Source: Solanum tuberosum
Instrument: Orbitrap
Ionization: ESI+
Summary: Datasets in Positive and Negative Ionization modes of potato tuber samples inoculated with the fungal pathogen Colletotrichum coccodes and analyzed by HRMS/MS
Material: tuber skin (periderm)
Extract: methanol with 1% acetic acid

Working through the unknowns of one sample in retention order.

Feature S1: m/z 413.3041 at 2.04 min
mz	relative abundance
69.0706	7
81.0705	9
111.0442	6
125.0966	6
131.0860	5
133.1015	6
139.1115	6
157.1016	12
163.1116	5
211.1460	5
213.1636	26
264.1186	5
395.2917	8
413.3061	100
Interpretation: Ion formula probably C27H41O3+. Estimated probability 0.53.
Structure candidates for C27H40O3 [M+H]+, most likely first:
0.32 Calcipotriol, C=C1C(=CC=C2CCCC3(C)C2CCC3C(C)C=CC(O)C2CC2)CC(O)CC1O
0.68 other

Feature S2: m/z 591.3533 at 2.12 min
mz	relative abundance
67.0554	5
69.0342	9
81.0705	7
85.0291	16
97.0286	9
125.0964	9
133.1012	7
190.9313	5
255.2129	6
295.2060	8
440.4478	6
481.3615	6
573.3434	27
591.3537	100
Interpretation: Precursor loses H2O to 573.3434. Ion formula probably C33H51O9+. Estimated probability 0.76.
Structure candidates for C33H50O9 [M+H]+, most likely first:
0.09 C=C(CCC1=C(C)C2C(CC3C4CC=C5CC(O)CC(O)C5(C)C4CCC32C)O1)COC1OC(CO)C(O)C(O)C1O
0.03 CC1CCC2C(C)C(CC(=O)CC3OC4OC5(C)CCC6C(C)CCC(C3C)C46OO5)OC3OC4(C)CCC1C32OO4
0.88 other

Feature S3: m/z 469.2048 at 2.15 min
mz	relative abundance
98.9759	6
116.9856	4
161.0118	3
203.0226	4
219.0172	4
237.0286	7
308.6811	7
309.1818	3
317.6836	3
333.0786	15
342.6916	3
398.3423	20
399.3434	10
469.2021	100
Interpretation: No confident match or formula.

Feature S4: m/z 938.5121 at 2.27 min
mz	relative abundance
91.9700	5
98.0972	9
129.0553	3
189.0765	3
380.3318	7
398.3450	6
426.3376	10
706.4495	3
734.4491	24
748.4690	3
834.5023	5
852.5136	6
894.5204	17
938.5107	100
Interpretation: Precursor loses CO2 to 894.5204, C3H2O3 to 852.5136. Fragments with one fitting formula: 129.0553 C6H9O3+, 98.0972 C6H12N+.

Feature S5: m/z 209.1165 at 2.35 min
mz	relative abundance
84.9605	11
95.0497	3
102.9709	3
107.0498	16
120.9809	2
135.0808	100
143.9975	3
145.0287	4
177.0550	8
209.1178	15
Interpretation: The ion is C12H17O3+. This scan alone may not settle the call. Estimated probability 0.94.

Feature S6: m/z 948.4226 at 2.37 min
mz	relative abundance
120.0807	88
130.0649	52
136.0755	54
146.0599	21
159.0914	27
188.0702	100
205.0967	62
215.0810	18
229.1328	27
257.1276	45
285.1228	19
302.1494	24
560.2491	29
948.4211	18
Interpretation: Likely formula C49H57N9O11 ([M+H]+, ion C49H58N9O11+). Likely class: Carboxylic acids and derivatives. Estimated probability 0.89.

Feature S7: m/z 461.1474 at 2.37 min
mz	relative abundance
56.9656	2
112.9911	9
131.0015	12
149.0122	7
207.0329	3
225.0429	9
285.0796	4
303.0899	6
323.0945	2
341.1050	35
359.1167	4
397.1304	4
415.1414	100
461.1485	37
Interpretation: Precursor loses CH2O2 to 415.1414. Formula candidates: C23H26ClN2O6+, score 0.17.

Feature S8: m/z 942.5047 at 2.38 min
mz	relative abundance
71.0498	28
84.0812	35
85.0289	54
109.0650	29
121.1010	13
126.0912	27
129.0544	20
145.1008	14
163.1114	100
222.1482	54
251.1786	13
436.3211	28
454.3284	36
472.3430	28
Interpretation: Fragments with one fitting formula: 145.1008 C11H13+, 109.0650 C7H9O+, 85.0289 C4H5O2+, 84.0812 C5H10N+, 71.0498 C4H7O+. Commonly read as 84.0812 (lysine or pipecolate immonium), though other structures fit.

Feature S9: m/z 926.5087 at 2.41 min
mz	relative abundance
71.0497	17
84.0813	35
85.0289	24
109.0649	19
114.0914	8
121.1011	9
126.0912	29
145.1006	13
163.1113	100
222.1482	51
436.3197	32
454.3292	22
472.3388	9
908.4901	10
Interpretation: Likely formula C47H75NO17 ([M+H]+, ion C47H76NO17+). Estimated probability 0.82.

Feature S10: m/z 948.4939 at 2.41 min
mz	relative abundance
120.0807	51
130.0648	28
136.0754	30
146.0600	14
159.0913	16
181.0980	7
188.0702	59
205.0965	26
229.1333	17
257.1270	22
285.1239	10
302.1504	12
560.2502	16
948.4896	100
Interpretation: Likely formula C47H75NO17 ([M+Na]+, ion C47H75NNaO17+). Likely class: Steroids and steroid derivatives. Another ion of the same compound would help confirm this. Estimated probability 0.77.

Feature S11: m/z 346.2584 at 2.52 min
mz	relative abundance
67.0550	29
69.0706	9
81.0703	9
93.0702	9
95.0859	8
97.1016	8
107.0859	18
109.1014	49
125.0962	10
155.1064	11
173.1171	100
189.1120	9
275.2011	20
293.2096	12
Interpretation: Likely formula C18H32O5 ([M+NH4]+, ion C18H36NO5+). Likely class: Fatty Acyls. Estimated probability 0.86.

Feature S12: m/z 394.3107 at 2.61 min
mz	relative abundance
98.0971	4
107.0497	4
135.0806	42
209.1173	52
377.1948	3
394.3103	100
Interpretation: Fragments with one fitting formula: 107.0497 C7H7O+, 98.0971 C6H12N+.

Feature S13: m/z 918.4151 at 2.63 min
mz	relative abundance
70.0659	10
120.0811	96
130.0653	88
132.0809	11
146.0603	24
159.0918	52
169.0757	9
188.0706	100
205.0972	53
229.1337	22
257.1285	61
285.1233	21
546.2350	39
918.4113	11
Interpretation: Likely formula C48H55N9O10 ([M+H]+, ion C48H56N9O10+). Estimated probability 0.75.

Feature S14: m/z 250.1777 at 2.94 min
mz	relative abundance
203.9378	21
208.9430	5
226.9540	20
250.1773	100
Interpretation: Reads as inorganic or metal-containing ion. Estimated probability 0.80.

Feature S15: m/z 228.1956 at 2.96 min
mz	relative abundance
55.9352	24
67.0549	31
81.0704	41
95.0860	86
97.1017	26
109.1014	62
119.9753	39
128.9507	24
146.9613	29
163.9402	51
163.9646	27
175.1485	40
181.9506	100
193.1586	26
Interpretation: Precursor loses H2O + NH3 to 193.1586. The ion is C13H26NO2+. This scan alone may not settle the call.

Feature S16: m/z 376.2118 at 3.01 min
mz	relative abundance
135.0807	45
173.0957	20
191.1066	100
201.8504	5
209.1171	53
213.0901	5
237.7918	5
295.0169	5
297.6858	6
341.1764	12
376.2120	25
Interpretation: Precursor loses H2O + NH3 to 341.1764. Likely Bisphenol A (2,3-dihydroxypropyl) glycidyl ether, CC(C)(c1ccc(OCC(O)CO)cc1)c1ccc(OCC2CO2)cc1 (C21H26O5, [M+NH4]+). Estimated probability 0.87.
Structure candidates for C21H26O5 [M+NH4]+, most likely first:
0.87 Bisphenol A (2,3-dihydroxypropyl) glycidyl ether, CC(C)(c1ccc(OCC(O)CO)cc1)c1ccc(OCC2CO2)cc1
0.13 other

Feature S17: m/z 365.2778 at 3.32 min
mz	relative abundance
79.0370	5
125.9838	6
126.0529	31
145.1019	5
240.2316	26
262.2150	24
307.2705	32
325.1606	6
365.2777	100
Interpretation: The ion is C19H38N2NaO3+. Estimated probability 0.98.

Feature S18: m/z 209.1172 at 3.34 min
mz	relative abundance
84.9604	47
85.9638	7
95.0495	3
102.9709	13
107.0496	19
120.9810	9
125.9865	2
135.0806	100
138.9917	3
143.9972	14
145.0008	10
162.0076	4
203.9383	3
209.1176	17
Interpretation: Ion formula probably C12H17O3+. This spectrum alone may not be enough to confirm it. Estimated probability 0.83.

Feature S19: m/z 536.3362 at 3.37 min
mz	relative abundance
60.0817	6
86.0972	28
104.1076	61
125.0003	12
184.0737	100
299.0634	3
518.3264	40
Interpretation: Precursor loses H2O to 518.3264. A weak lead: LPC 18:2;O, C26H50NO8P, [M+H]+. Estimated probability 0.95.

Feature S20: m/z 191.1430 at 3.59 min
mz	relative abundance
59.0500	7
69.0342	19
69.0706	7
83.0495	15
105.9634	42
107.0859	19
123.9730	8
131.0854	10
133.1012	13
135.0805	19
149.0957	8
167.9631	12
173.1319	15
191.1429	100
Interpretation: Precursor loses H2O to 173.1319, C3H6 to 149.0957, C4H8 to 135.0805. Likely formula C13H18O ([M+H]+, ion C13H19O+). Estimated probability 0.84.
Structure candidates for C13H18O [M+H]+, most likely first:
0.42 Damascenone, CC=CC(=O)C1=C(C)C=CCC1(C)C
0.19 4-[(E)-but-2-enylidene]-3,5,5-trimethylcyclohex-2-en-1-one, CC=CC=C1C(C)=CC(=O)CC1(C)C
0.06 1,5,9-trimethylbicyclo[4.3.1]deca-4,8-dien-3-one, CC1=CC(=O)CC2(C)CC1CC=C2C
0.05 4,8,8a-trimethyl-1,4a,5,6-tetrahydronaphthalen-2-one, CC1=CC(=O)CC2(C)C(C)=CCCC12
0.28 other

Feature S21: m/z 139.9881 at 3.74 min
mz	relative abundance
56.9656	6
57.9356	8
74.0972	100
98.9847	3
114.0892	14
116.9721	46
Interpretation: Reads as inorganic or metal-containing ion. This scan alone may not settle the call. Estimated probability 0.78.

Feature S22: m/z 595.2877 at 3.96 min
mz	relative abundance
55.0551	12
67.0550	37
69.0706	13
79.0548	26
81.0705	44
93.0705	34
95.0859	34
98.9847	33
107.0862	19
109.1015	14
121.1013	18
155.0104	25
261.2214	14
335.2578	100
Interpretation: A weak lead: LPI 18:3, C27H47O12P, [M+H]+. Estimated probability 0.64.

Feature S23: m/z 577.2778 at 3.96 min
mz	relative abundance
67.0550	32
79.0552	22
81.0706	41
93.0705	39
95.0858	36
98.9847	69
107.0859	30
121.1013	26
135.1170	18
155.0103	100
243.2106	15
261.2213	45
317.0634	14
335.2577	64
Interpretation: Ion formula probably C27H46O11P+. Estimated probability 0.78.

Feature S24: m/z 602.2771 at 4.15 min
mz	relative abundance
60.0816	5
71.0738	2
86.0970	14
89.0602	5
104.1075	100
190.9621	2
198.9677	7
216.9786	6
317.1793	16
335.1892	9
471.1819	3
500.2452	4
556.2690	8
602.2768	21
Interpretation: Fragments with one fitting formula: 104.1075 C5H14NO+, 86.0970 C5H12N+, 60.0816 C3H10N+. Commonly read as 104.1075 (choline), though other structures fit.

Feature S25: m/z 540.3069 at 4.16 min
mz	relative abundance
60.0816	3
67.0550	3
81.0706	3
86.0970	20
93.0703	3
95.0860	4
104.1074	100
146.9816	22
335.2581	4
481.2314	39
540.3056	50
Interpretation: A weak lead: LPC 18:3, C26H48NO7P, [M+Na]+. Estimated probability 0.63.

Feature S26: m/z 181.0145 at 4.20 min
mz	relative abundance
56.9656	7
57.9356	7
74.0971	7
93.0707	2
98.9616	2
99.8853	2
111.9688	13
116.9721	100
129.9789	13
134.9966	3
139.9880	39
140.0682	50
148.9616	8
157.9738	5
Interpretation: Reads as inorganic or metal-containing ion. Estimated probability 0.80.

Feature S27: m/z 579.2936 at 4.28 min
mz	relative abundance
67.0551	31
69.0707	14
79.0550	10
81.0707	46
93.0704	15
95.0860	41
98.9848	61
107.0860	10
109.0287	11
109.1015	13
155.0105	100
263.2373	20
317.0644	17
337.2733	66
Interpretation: Ion formula probably C27H48O11P+. Estimated probability 0.81.

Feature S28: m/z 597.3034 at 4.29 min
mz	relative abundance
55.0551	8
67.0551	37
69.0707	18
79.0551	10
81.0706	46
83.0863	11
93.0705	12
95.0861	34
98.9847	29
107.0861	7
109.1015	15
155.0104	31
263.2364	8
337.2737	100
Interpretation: A weak lead: LPI 18:2, C27H49O12P, [M+H]+. Estimated probability 0.59.

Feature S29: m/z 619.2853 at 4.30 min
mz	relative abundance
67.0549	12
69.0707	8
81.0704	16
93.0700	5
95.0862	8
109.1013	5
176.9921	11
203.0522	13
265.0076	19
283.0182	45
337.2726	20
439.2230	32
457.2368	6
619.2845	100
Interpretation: Precursor loses C6H12O6 to 439.2230. A weak lead: LPI 18:2, C27H49O12P, [M+Na]+. Estimated probability 0.57.
